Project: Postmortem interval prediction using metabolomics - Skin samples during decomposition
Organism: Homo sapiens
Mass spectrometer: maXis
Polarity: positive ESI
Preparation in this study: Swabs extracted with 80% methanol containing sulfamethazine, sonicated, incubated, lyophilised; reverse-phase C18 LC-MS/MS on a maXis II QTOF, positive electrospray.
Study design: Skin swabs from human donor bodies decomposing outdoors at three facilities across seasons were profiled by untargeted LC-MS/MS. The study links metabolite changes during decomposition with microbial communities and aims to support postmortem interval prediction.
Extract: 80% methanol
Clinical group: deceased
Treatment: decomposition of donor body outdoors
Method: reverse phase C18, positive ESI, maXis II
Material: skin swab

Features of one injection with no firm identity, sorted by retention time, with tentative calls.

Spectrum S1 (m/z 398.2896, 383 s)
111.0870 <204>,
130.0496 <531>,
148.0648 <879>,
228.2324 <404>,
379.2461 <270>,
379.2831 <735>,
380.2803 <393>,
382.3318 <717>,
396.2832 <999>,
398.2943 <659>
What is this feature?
Main product ions: 380.2803 C22H38NO4+, 228.2324 C14H30NO+, 130.0496 C5H8NO3+. Best ion formula, uncertain: C22H40NO5+. Some main peaks are unassigned, so the spectrum may be mixed.

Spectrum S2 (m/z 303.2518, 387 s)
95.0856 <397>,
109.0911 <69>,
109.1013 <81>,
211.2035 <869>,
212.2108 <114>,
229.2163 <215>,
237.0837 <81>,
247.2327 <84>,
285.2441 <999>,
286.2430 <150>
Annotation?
Fragment formulas: 285.2441 C17H33O3+, 229.2163 C14H29O2+, 211.2035 C14H27O+, 109.1013 C8H13+, 95.0856 C7H11+. Tentatively the lipid MG 14:0 (C17H34O4, [M+H]+). Confidence 0.52.

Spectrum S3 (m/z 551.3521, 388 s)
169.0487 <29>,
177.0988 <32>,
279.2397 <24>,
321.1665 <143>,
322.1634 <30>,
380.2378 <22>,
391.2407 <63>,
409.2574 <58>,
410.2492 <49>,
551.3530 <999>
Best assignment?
No annotation.

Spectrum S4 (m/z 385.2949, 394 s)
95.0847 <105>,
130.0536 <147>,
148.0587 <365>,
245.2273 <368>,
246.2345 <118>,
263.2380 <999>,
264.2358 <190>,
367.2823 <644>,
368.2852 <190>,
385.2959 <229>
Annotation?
Best ion formula, uncertain: C22H41O5+. This scan alone may not settle the call. Confidence 0.80.

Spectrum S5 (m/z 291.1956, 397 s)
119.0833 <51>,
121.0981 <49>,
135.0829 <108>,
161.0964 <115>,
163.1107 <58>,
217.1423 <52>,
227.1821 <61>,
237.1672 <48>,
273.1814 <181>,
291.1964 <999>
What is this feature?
Best ion formula, uncertain: C18H27O3+.

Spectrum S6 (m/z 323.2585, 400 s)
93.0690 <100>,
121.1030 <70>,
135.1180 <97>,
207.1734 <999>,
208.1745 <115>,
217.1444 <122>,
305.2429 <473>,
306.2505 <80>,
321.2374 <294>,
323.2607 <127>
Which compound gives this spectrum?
Ion C20H35O3+, likely [M+H]+ of C20H34O3; structure open.

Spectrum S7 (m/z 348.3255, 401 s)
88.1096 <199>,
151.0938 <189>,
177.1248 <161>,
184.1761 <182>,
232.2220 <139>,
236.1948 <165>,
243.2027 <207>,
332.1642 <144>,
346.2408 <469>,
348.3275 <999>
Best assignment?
No annotation.

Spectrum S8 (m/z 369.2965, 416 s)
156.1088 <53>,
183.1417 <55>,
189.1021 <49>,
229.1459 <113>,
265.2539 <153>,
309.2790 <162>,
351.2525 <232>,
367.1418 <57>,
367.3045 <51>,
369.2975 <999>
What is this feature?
Best ion formula, uncertain: C22H41O4+. This scan alone may not settle the call.

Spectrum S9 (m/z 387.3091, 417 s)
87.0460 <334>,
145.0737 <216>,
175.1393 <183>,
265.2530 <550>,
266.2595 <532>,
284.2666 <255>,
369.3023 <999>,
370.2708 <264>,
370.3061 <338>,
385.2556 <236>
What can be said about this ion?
The ion is C22H43O5+. This scan alone may not settle the call. Some main peaks are unassigned, so the spectrum may be mixed.

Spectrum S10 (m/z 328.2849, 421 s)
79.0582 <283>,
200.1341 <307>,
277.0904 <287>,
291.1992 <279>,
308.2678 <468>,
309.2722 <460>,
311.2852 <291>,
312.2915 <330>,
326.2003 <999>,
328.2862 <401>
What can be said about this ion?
Best ion formula, uncertain: C19H38NO3+. This scan alone may not settle the call. Some main peaks are unassigned, so the spectrum may be mixed.

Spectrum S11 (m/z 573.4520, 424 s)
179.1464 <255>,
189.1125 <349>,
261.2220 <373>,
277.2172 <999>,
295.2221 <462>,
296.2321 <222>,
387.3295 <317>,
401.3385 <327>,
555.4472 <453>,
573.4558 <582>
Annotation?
Best ion formula, uncertain: C36H61O5+. This scan alone may not settle the call. Confidence 0.80.

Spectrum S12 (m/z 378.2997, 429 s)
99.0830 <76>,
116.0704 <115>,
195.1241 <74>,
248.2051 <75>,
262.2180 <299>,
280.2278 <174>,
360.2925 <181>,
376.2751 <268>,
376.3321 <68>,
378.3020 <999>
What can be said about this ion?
Main product ions: 360.2925 C23H38NO2+, 280.2278 C17H30NO2+, 262.2180 C17H28NO+, 116.0704 C5H10NO2+. Best ion formula, uncertain: C23H40NO3+.

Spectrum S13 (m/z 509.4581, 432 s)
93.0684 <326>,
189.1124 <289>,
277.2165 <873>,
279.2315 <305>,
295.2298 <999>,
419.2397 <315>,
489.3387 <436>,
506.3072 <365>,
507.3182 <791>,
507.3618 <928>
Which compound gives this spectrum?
Best ion formula, uncertain: C32H61O4+. This scan alone may not settle the call. Some main peaks are unassigned, so the spectrum may be mixed.

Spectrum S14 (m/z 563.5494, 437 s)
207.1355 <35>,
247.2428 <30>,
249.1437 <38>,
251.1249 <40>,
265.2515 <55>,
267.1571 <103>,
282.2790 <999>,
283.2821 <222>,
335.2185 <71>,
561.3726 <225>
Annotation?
Likely the lipid FA 18:1 amide (C18H35NO, [2M+H]+). Another ion of the same compound would help confirm this. Confidence 0.77.

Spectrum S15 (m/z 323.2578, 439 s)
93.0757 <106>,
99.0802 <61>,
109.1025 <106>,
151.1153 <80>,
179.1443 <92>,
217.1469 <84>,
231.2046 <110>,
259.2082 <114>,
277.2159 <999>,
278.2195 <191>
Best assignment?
Ion C20H35O3+, likely [M+H]+ of C20H34O3; structure open. Likely class: Fatty Acyls. Confidence 0.83.
